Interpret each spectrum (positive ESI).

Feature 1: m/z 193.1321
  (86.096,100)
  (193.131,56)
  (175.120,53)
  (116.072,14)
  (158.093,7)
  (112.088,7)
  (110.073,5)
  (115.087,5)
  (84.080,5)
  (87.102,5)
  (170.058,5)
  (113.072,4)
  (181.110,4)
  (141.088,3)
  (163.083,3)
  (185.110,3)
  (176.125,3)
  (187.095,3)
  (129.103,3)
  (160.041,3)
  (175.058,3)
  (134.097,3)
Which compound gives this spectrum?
Ion C11H17N2O+, likely [M+H]+ of C11H16N2O; structure open. A better scan would help confirm this. Confidence 0.75. RT = 103 s.
Assigned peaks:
193.131 precursor
115.087 C5H11N2O+ (C6H6 lost)
86.096 C5H12N+
84.080 C5H10N+

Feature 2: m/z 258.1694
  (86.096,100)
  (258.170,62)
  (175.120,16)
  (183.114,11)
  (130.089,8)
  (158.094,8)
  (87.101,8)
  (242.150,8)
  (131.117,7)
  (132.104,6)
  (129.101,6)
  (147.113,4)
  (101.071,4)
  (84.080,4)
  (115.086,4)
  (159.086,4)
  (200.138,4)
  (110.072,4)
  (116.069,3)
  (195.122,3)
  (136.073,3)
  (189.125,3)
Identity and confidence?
Best ion formula, uncertain: C13H24NO4+. The call may need more than this one scan. Confidence 0.55. RT = 110 s.
Assigned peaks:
258.170 precursor
132.104 C6H14NO2+
86.096 C5H12N+
Chance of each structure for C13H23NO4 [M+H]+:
0.19 4-oxo-4-(2,2,6,6-tetramethylpiperidin-4-yl)oxybutanoic acid, CC1(C)CC(OC(=O)CCC(=O)O)CC(C)(C)N1
0.81 something else

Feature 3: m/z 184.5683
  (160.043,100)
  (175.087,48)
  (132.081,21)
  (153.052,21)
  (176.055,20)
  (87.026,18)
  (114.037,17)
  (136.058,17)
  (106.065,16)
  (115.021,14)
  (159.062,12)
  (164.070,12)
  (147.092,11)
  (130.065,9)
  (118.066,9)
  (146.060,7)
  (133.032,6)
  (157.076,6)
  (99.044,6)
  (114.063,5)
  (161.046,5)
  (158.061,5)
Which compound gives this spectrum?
Not annotated. RT = 118 s

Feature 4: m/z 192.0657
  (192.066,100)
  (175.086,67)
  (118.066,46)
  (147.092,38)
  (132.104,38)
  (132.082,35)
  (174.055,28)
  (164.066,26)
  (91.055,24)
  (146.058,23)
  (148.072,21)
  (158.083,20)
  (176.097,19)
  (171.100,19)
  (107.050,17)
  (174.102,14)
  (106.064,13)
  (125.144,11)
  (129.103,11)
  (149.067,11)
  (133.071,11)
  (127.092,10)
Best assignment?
Ion C10H10NO3+, likely [M+H]+ of C10H9NO3; structure open. RT = 120 s

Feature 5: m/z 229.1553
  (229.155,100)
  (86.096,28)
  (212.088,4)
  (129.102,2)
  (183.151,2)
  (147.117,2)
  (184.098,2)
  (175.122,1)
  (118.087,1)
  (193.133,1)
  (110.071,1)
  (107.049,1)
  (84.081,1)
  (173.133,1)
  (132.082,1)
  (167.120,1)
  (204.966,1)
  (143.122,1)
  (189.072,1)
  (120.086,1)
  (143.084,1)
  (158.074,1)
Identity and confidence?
Ion C11H21N2O3+, likely [M+H]+ of C11H20N2O3; structure open. Class: Carboxylic acids and derivatives. Confidence 0.90. RT = 105 s.
Assigned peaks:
229.155 precursor
193.133 C11H17N2O+ (2 H2O lost)
184.098 C9H14NO3+ (C2H7N lost)
183.151 C10H19N2O+ (CH2O2 lost)
175.122 C11H15N2+ (3 H2O lost)
129.102 C6H13N2O+
118.087 C5H12NO2+
86.096 C5H12N+

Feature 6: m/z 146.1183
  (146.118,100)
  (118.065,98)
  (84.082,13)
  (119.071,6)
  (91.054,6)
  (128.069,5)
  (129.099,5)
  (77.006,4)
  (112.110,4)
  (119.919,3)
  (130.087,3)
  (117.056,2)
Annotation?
Best ion formula, uncertain: C7H16NO2+. RT = 110 s

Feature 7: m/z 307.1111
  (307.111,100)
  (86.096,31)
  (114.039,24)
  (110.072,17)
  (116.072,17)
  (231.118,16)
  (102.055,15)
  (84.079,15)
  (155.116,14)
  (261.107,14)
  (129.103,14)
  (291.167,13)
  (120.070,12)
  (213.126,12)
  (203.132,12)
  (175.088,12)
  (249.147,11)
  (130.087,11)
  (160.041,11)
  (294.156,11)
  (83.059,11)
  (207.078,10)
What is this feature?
Ion C15H19N2O3S+, likely [M+H]+ of C15H18N2O3S; structure open. A better scan would help confirm this. Confidence 0.88. RT = 120 s.
Assigned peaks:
307.111 precursor
261.107 C14H17N2OS+ (CH2O2 lost)
213.126 C15H17O+ (H2N2O2S lost)
175.088 C10H11N2O+
160.041 C6H10NO2S+
155.116 C8H15N2O+
130.087 C6H12NO2+
129.103 C6H13N2O+
116.072 C5H10NO2+
114.039 C5H8NS+
102.055 C4H8NO2+
86.096 C5H12N+
83.059 C4H7N2+

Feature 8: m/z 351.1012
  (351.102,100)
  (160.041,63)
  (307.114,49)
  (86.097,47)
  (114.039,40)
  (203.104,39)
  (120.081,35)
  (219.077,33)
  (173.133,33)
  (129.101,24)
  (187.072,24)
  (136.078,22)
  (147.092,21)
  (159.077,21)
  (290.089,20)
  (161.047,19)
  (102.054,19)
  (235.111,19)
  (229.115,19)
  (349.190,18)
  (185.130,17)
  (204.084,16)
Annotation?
Ion C16H19N2O5S+, likely [M+H]+ of C16H18N2O5S; structure open. A better scan would help confirm this. Confidence 0.91. RT = 119 s.
Assigned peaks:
351.102 precursor
307.114 C15H19N2O3S+ (CO2 lost)
204.084 C12H14NS+
187.072 C7H11N2O4+
173.133 C13H17+
160.041 C6H10NO2S+
159.077 C6H11N2O3+
147.092 C9H11N2+
129.101 C6H13N2O+
120.081 C8H10N+
114.039 C5H8NS+
102.054 C4H8NO2+
86.097 C5H12N+

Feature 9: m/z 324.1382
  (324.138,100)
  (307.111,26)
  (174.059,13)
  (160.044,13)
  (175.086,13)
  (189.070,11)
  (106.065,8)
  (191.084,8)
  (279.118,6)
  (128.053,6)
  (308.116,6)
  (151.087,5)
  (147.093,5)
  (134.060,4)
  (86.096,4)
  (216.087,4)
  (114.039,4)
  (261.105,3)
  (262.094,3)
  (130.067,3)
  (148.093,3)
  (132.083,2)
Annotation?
[M+H]+ of C15H21N3O3S; best candidate, uncertain: CC1(C)SC(CNC(=O)C(N)c2ccccc2)NC1C(=O)O. Class: Carboxylic acids and derivatives. Confidence 0.69. RT = 116 s.
Assigned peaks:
324.138 precursor
307.111 C15H19N2O3S+ (NH3 lost)
279.118 C14H19N2O2S+ (CH3NO lost)
261.105 C14H17N2OS+ (CH5NO2 lost)
191.084 C7H15N2O2S+
189.070 C7H13N2O2S+
175.086 C10H11N2O+
174.059 C7H12NO2S+
160.044 C6H10NO2S+
151.087 C8H11N2O+
147.093 C9H11N2+
134.060 C8H8NO+
132.083 C6H14NS+
128.053 C6H10NS+
106.065 C7H8N+
86.096 C5H12N+
Chance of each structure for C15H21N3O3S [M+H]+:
0.69 CC1(C)SC(CNC(=O)C(N)c2ccccc2)NC1C(=O)O
0.31 something else

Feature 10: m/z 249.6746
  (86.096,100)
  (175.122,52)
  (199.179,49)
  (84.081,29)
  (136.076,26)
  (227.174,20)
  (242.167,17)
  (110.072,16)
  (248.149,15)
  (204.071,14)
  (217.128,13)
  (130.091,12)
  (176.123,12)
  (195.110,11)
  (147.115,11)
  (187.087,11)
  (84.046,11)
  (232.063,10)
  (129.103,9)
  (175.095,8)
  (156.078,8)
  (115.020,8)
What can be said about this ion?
Not annotated. RT = 120 s

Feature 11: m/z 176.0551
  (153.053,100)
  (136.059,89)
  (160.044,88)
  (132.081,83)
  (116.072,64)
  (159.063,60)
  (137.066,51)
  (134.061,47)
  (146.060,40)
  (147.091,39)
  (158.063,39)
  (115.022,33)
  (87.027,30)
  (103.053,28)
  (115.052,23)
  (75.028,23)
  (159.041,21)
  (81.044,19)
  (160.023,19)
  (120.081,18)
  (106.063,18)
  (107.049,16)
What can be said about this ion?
Low-mass fragments fit 116.072 C5H10NO2+. RT = 119 s

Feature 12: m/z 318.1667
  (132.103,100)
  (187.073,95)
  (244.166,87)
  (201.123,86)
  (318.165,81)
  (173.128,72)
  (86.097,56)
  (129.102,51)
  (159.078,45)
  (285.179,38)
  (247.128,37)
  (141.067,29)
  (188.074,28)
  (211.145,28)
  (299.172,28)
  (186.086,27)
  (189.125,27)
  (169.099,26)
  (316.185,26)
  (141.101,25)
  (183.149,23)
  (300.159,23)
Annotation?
Ion formula C13H24N3O6+; adduct and structure open. A better scan would help confirm this. Confidence 0.94. RT = 111 s.
Assigned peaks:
318.165 precursor
247.128 C10H19N2O5+ (C3H5NO lost)
244.166 C11H22N3O3+ (C2H2O3 lost)
211.145 C11H19N2O2+
201.123 C9H17N2O3+
187.073 C7H11N2O4+
186.086 C7H12N3O3+
183.149 C10H19N2O+
173.128 C8H17N2O2+
169.099 C8H13N2O2+
159.078 C6H11N2O3+
141.101 C7H13N2O+
141.067 C6H9N2O2+
132.103 C6H14NO2+
129.102 C6H13N2O+
86.097 C5H12N+
Chance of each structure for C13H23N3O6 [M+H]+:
0.17 Glu-Gly-Ile, CCC(C)C(NC(=O)CNC(=O)C(N)CCC(=O)O)C(=O)O
0.10 Gly-Glu-Ile, CCC(C)C(NC(=O)C(CCC(=O)O)NC(=O)CN)C(=O)O
0.07 Ala-Asp-Ile, CCC(C)C(NC(=O)C(CC(=O)O)NC(=O)C(C)N)C(=O)O
0.03 Glu-Gly-Leu, CC(C)CC(NC(=O)CNC(=O)C(N)CCC(=O)O)C(=O)O
0.63 something else

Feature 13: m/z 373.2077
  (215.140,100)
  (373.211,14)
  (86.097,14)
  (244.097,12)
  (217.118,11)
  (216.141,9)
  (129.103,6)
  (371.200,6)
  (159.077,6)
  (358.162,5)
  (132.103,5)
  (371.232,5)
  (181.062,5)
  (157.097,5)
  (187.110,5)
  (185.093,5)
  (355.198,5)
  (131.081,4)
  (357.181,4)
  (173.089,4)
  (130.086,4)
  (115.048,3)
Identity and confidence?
Best ion formula, uncertain: C16H29N4O6+. Confidence 0.66. RT = 108 s.
Assigned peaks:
373.211 precursor
357.181 C15H25N4O6+ (CH4 lost)
355.198 C16H27N4O5+ (H2O lost)
244.097 C14H14NO3+
217.118 C9H17N2O4+
215.140 C10H19N2O3+
185.093 C8H13N2O3+
181.062 C8H9N2O3+
159.077 C6H11N2O3+
157.097 C7H13N2O2+
132.103 C6H14NO2+
131.081 C5H11N2O2+
129.103 C6H13N2O+
86.097 C5H12N+

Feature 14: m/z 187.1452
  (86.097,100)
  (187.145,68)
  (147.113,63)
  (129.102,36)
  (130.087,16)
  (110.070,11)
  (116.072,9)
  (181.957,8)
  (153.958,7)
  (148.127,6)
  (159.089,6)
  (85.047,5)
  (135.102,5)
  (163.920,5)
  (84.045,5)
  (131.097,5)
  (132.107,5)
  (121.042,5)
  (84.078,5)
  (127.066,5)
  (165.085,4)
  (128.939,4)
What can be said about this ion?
Ion C9H19N2O2+, likely [M+H]+ of C9H18N2O2; structure open. A better scan would help confirm this. Confidence 0.76. RT = 106 s.
Assigned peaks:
187.145 precursor
147.113 C6H15N2O2+ (C3H4 lost)
130.087 C6H12NO2+ (C3H7N lost)
129.102 C6H13N2O+ (C3H6O lost)
116.072 C5H10NO2+ (C4H9N lost)
86.097 C5H12N+
84.045 C4H6NO+

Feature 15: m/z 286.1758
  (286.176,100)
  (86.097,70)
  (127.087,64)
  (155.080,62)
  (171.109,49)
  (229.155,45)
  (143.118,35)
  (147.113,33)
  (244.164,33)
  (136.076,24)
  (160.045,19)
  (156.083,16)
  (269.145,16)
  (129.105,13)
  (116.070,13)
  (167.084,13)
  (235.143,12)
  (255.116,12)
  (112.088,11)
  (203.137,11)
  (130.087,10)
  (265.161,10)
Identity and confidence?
Ion C13H24N3O4+, likely [M+H]+ of C13H23N3O4; structure open. A better scan would help confirm this. Confidence 0.92. RT = 114 s.
Assigned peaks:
286.176 precursor
244.164 C11H22N3O3+ (C2H2O lost)
229.155 C11H21N2O3+ (C2H3NO lost)
203.137 C9H19N2O3+ (C4H5NO lost)
155.080 C7H11N2O2+
147.113 C6H15N2O2+
143.118 C7H15N2O+
136.076 C8H10NO+
130.087 C6H12NO2+
127.087 C6H11N2O+
116.070 C5H10NO2+
86.097 C5H12N+

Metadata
Sample origin: Mus musculus
Acquired on: maXis
Preparation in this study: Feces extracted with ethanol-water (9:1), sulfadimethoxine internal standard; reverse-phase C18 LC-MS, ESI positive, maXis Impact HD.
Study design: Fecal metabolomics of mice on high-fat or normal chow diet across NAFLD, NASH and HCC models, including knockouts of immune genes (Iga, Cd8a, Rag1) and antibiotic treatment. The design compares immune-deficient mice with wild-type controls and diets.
This injection: time: 11 months; antibiotics: ampicillin, vancomycin, neomycin, metronidazole; genotype: Cd8a knockout; treatment: high-fat diet; strain: C57Bl/6; health: NASH, obesity, HCC,CD8KO, ABX; material: feces; method: reverse phase C18, ESI positive, maXis Impact HD; extract: ethanol-water (9:1)
Data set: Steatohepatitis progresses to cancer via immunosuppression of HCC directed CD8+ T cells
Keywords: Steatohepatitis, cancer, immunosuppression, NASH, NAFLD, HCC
